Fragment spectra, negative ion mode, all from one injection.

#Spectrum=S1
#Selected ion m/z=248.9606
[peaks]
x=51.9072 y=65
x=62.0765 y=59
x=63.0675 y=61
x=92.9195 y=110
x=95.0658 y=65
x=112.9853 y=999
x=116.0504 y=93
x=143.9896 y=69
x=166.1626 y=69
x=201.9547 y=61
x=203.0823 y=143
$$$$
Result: Likely inorganic or metal-containing ion. This scan alone may not settle the call. Retention time: 324 s. Energy setting: 35.

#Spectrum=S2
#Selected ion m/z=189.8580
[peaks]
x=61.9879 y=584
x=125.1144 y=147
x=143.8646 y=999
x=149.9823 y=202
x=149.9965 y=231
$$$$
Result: Likely inorganic or metal-containing ion. This scan alone may not settle the call. Retention time: 330 s. Energy setting: 35.

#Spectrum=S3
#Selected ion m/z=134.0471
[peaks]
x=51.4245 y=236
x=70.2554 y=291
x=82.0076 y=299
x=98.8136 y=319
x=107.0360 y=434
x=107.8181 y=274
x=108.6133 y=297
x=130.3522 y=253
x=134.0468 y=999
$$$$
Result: Tentative composition C5H4N5-. This scan alone may not settle the call. Some main peaks are unassigned, so the spectrum may be mixed. Retention time: 328 s. Energy setting: 35.

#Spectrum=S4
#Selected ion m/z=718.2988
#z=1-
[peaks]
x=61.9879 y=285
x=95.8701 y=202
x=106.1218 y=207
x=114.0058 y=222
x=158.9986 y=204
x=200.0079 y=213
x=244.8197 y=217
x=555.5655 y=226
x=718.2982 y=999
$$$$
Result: Composition C29H45N6O15-; not identified further. What was isolated is the M+1 isotope of that ion. Retention time: 313 s. Energy setting: 35.

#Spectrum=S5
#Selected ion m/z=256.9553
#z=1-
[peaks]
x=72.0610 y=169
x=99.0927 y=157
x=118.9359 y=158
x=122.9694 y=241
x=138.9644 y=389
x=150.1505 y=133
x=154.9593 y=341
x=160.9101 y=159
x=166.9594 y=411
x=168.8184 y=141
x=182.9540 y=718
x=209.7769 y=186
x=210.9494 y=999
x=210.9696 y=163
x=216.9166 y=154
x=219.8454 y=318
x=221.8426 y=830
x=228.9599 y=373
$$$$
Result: Likely inorganic or metal-containing ion. Retention time: 321 s. Energy setting: 35.

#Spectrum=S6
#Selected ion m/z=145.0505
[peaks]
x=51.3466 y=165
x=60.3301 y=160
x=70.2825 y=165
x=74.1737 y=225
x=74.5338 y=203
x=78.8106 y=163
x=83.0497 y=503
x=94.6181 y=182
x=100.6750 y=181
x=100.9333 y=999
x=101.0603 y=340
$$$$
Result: Composition C6H9O4-; not identified further. Some main peaks are unassigned, so the spectrum may be mixed. Retention time: 321 s. Energy setting: 35.

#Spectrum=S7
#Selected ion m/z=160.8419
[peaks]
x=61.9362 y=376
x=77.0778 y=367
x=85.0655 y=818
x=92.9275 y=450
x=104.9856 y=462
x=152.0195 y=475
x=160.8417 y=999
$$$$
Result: Likely inorganic or metal-containing ion. This scan alone may not settle the call. Retention time: 330 s. Energy setting: 35.

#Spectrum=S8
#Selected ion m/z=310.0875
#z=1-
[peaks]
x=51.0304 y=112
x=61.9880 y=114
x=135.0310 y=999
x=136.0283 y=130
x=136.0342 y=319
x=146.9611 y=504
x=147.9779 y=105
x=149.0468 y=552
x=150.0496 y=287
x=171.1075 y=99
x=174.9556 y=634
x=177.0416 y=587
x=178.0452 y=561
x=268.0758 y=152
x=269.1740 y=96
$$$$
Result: Composition C12H13N4O6-; not identified further. What was isolated is the M+1 isotope of that ion. Retention time: 314 s. Energy setting: 35.

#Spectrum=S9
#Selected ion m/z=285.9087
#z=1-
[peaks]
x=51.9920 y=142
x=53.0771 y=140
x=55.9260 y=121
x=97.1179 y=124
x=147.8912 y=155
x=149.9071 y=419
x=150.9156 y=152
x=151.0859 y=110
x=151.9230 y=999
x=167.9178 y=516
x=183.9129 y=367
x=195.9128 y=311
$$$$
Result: Likely inorganic or metal-containing ion. Retention time: 320 s. Energy setting: 35.

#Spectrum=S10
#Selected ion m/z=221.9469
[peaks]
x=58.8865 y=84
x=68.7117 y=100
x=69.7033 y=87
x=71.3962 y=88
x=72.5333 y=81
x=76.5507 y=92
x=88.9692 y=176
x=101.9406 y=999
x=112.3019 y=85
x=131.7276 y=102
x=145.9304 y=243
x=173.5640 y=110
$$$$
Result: Likely inorganic or metal-containing ion. Retention time: 326 s. Energy setting: 35.

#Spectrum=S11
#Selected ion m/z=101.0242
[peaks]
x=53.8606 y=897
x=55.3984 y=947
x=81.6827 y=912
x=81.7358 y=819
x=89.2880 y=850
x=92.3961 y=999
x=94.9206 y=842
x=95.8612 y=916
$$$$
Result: Tentative composition C4H5O3-. May be an in-source fragment. Some main peaks are unassigned, so the spectrum may be mixed. Retention time: 322 s. Energy setting: 35.

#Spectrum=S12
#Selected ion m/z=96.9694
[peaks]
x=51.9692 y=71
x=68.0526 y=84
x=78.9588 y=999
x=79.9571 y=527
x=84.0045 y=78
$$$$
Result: Likely inorganic or metal-containing ion. Retention time: 325 s. Energy setting: 35.

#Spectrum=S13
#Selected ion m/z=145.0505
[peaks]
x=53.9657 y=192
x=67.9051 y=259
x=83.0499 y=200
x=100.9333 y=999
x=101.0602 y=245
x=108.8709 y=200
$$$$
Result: Composition C6H9O4-; not identified further. Some main peaks are unassigned, so the spectrum may be mixed. The spectrum may be mixed. Retention time: 327 s. Energy setting: 35.

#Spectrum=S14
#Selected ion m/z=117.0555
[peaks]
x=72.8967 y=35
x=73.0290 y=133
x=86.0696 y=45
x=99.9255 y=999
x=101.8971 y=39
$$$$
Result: Composition C5H9O3-; not identified further. This scan alone may not settle the call. Some main peaks are unassigned, so the spectrum may be mixed. The spectrum may be mixed. Retention time: 321 s. Energy setting: 35.

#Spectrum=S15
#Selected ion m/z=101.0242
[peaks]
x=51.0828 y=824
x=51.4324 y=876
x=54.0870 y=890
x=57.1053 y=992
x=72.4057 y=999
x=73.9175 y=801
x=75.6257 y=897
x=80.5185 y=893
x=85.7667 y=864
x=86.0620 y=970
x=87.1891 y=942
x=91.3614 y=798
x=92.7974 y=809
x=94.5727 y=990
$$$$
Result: Composition C4H5O3-; not identified further. May be an in-source fragment. Some main peaks are unassigned, so the spectrum may be mixed. Retention time: 316 s. Energy setting: 35.

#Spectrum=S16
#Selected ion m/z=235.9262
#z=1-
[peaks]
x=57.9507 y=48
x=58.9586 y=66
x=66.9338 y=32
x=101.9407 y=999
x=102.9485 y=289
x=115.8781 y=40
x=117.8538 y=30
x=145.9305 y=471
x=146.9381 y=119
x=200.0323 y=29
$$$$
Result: Likely inorganic or metal-containing ion. Retention time: 319 s. Energy setting: 35.

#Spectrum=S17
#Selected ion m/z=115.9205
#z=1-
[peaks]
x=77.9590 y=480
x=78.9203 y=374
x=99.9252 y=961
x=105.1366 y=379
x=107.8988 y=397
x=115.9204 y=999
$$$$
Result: Likely inorganic or metal-containing ion. Retention time: 330 s. Energy setting: 35.

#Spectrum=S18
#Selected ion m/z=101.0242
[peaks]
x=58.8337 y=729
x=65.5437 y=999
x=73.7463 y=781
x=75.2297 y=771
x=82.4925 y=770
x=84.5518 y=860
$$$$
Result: Composition C4H5O3-; not identified further. May be an in-source fragment. Some main peaks are unassigned, so the spectrum may be mixed. Retention time: 326 s. Energy setting: 35.

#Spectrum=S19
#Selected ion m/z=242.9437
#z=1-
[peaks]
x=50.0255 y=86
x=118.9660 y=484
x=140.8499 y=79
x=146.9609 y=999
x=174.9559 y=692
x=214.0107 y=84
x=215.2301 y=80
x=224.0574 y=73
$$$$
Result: Likely inorganic or metal-containing ion. This scan alone may not settle the call. Retention time: 321 s. Energy setting: 35.

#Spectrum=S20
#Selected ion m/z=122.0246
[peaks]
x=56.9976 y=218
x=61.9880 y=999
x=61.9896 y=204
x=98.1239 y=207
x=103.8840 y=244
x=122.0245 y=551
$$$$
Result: Tentative composition C6H4NO2-. This scan alone may not settle the call. Some main peaks are unassigned, so the spectrum may be mixed. Retention time: 328 s. Energy setting: 35.

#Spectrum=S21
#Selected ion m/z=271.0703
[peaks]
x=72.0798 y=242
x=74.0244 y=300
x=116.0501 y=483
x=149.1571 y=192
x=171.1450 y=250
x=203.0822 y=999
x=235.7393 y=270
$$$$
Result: Likely formula C11H12N2O2 ([M-H+HCOONa]-, ion C12H12N2NaO4-). This ion alone may not settle the call. Retention time: 327 s. Energy setting: 35.
Peak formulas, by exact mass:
  203.0822 C11H11N2O2- (CHNaO2 lost)
  116.0501 C8H6N-
  74.0244 C2H4NO2-

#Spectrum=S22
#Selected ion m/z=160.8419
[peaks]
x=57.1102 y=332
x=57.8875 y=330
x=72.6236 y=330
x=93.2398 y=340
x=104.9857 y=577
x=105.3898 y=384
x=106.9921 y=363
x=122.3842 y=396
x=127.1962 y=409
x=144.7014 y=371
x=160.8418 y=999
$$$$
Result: Likely inorganic or metal-containing ion. This scan alone may not settle the call. Retention time: 325 s. Energy setting: 35.

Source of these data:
Source: Vibrio cholerae
Instrument: Thermo Fusion Orbitrap
Study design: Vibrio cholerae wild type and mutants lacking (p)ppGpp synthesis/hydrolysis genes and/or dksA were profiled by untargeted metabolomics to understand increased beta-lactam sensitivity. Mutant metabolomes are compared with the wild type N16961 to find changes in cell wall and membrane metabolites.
Sample metadata: strain: N16961 background; material: bacterial cells; method: rp neg; factor: mutanat; sample source: Bacterial origin
Study: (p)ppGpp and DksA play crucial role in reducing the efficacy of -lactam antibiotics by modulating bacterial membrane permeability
